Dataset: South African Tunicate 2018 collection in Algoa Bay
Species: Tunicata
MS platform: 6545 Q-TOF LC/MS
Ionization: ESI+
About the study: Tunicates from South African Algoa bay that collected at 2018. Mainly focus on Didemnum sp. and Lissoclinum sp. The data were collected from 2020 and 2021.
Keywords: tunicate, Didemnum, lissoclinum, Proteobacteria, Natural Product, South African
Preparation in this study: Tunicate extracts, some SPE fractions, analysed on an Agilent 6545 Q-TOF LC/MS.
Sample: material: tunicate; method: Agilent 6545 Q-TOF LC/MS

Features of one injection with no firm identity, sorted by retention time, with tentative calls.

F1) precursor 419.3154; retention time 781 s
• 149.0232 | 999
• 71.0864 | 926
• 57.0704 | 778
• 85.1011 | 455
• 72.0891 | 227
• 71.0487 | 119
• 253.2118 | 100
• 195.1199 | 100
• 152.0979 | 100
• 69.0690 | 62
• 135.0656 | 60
Fragments with one fitting formula: 85.1011 C6H13+, 69.0690 C5H9+, 57.0704 C4H9+.

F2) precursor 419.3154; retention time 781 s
• 149.0235 | 999 C8H5O3+
• 57.0702 | 666 C4H9+
• 71.0845 | 402 C5H11+
• 60.0443 | 282
• 321.1988 | 281
• 150.0265 | 255
• 121.0268 | 150
• 375.1744 | 98
Ion C26H43O4+, likely [M+H]+ of C26H42O4; structure open. A better scan would help confirm this.
Candidates for C26H42O4 [M+H]+, with the chance of each: 0.25 Diisononyl phthalate, CC(C)CCCCCCOC(=O)c1ccccc1C(=O)OCCCCCCC(C)C; 0.06 Octyl decyl phthalate, CCCCCCCCCCOC(=O)c1ccccc1C(=O)OCCCCCCCC; 0.04 Bis(3,5,5-trimethylhexyl) phthalate, CC(CCOC(=O)c1ccccc1C(=O)OCCC(C)CC(C)(C)C)CC(C)(C)C; 0.04 Dinonyl phthalate, CCCCCCCCCOC(=O)c1ccccc1C(=O)OCCCCCCCCC; 0.03 CC(C)CCCCCCCOC(=O)c1ccccc1C(=O)OCCCCCC(C)C; 0.58 other

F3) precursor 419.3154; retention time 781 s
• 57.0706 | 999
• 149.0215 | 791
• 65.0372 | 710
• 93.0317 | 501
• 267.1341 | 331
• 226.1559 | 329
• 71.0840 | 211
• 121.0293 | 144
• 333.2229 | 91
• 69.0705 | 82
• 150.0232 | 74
Ion formula C26H43O4+; adduct and structure open. A better scan would help confirm this.

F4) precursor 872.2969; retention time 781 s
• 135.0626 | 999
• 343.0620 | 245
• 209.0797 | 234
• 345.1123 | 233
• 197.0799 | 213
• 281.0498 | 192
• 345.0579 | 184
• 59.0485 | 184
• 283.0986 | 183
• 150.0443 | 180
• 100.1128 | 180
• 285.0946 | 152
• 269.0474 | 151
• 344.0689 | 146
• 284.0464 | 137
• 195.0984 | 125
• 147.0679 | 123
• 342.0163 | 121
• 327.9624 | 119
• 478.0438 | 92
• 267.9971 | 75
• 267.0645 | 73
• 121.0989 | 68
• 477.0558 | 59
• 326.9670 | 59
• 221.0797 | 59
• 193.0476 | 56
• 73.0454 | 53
Fragments with one fitting formula: 100.1128 C6H14N+, 59.0485 C3H7O+.

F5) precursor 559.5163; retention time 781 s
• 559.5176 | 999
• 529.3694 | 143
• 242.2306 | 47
Ion formula probably C34H68N2NaO2+. Another ion of the same compound would help confirm this.

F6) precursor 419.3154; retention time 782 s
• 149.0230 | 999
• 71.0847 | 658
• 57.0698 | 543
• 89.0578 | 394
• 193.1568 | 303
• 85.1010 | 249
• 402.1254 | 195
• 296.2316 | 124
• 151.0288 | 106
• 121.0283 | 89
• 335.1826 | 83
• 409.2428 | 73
Fragments with one fitting formula: 85.1010 C6H13+, 71.0847 C5H11+, 57.0698 C4H9+. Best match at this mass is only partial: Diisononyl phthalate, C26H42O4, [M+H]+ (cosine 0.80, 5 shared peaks).

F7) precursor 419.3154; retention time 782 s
• 149.0241 | 999 C8H5O3+
• 71.0855 | 572 C5H11+
• 121.0274 | 568 C7H5O2+
• 57.0692 | 495 C4H9+
• 55.0545 | 355 C4H7+
Tentatively Diisononyl phthalate, CC(C)CCCCCCOC(=O)c1ccccc1C(=O)OCCCCCCC(C)C or a related isomer (C26H42O4, [M+H]+).
Candidates for C26H42O4 [M+H]+, with the chance of each: 0.58 Diisononyl phthalate, CC(C)CCCCCCOC(=O)c1ccccc1C(=O)OCCCCCCC(C)C; 0.06 CC(C)CCCCCCCOC(=O)c1ccccc1C(=O)OCCCCCC(C)C; 0.05 Dinonyl phthalate, CCCCCCCCCOC(=O)c1ccccc1C(=O)OCCCCCCCCC; 0.05 Bis(3,5,5-trimethylhexyl) phthalate, CC(CCOC(=O)c1ccccc1C(=O)OCCC(C)CC(C)(C)C)CC(C)(C)C; 0.04 CC(C)CCCCCCCCOC(=O)c1ccccc1C(=O)OCCCCC(C)C; 0.22 other

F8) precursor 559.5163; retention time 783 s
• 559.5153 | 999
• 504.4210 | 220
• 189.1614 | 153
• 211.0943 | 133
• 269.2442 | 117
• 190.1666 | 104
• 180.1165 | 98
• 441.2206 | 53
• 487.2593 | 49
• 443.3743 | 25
Ion formula probably C34H68N2NaO2+. Another ion of the same compound would help confirm this.

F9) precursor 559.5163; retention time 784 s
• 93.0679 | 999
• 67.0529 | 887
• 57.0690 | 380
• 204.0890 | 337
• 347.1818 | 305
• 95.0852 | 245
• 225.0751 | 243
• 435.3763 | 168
Ion formula probably C34H68N2NaO2+. Another ion of the same compound would help confirm this.

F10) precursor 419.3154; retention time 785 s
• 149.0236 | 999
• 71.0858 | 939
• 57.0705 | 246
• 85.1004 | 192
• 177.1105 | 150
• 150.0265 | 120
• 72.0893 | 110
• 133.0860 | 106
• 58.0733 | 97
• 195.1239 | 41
Candidate ion formulas, none certain: C26H43O4+ (65% of fragment height). The first would be C26H42O4 as [M+H]+. Under C26H43O4+: assigned ions: 149.0236 C8H5O3+, 85.1004 C6H13+, 71.0858 C5H11+, 57.0705 C4H9+. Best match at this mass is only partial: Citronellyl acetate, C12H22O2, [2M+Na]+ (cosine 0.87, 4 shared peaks).

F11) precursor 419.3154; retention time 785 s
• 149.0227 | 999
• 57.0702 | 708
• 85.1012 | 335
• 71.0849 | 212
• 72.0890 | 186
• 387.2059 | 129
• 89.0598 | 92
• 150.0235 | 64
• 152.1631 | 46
Candidate ion formulas, none certain: C26H43O4+ (72% of fragment height). The first would be C26H42O4 as [M+H]+. Under C26H43O4+: peaks explained: 149.0227 C8H5O3+, 85.1012 C6H13+, 71.0849 C5H11+, 57.0702 C4H9+. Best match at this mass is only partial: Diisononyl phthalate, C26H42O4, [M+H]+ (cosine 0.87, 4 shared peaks).

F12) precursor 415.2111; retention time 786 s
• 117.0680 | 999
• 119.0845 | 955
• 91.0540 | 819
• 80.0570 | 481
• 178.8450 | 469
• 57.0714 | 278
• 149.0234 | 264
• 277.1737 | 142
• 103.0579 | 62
Ion formula probably C24H31O6+. Much of the strong signal is not assigned to this ion.

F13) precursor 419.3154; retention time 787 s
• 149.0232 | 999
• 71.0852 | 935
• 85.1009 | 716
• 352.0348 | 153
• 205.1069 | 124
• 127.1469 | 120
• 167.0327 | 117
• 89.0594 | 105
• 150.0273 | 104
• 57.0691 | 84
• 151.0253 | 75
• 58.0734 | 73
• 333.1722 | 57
Candidate ion formulas, none certain: C26H43O4+ (56% of fragment height). The first would be C26H42O4 as [M+H]+. Under C26H43O4+: fragments: 149.0232 C8H5O3+, 85.1009 C6H13+, 71.0852 C5H11+, 57.0691 C4H9+. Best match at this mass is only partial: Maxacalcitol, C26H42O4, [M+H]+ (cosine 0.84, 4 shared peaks).

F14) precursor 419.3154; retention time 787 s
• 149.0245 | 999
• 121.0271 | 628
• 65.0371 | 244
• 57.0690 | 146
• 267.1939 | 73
Ion formula C26H43O4+; adduct and structure open. A better scan would help confirm this.

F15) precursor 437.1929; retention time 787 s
• 437.1909 | 999 precursor
• 89.0602 | 463
• 239.1479 | 358 C10H23O6+
• 133.0875 | 341
• 303.1169 | 233
• 384.1772 | 93
• 422.3799 | 87
• 115.0551 | 63 C9H7+
• 141.0529 | 24 C5H10NaO3+
Ion formula probably C24H30NaO6+. A better scan would help confirm this.

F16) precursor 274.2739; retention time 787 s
• 56.0570 | 999
• 123.1169 | 777 C9H15+
• 57.0690 | 753 C4H9+
• 89.0766 | 419
Ion formula probably C16H36NO2+.

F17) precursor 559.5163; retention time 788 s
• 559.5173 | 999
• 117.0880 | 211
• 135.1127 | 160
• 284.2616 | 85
Ion formula C34H68N2NaO2+; adduct and structure open. Another ion of the same compound would help confirm this.

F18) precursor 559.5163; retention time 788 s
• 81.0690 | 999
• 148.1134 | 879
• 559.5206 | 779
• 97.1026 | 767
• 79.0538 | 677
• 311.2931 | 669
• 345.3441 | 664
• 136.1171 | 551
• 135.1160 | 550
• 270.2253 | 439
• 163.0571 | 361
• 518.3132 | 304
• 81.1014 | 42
Ion formula probably C34H68N2NaO2+. Another ion of the same compound would help confirm this.

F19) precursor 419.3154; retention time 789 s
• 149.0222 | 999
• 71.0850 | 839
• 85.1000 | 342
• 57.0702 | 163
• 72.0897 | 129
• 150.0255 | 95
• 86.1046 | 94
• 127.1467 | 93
Ion formula C26H43O4+; adduct and structure open. A better scan would help confirm this.
